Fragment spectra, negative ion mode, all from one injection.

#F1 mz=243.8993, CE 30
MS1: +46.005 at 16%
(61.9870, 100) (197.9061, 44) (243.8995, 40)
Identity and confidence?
Reads as inorganic or metal-containing ion. It comes off at 14.4 min.

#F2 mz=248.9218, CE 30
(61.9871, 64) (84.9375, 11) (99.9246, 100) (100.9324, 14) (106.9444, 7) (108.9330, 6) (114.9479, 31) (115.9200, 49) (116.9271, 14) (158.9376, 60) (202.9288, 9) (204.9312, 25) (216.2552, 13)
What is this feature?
Reads as inorganic or metal-containing ion. It comes off at 14.4 min.

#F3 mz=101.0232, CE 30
(59.0127, 72)(C2H3O2- loss of C2H2O) (69.9310, 19) (73.0284, 100)(C3H5O2- loss of CO) (101.0233, 38)(C4H5O3- precursor)
Annotation?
Tentative composition C4H5O3-. The spectrum may be mixed. It comes off at 14.4 min.

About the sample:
Source: Arabidopsis thaliana
Instrument: Thermo Q Exactive HF hybrid Orbitrap
Run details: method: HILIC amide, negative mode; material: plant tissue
Study: Arabidopsis Nit1 knockout metabolomics
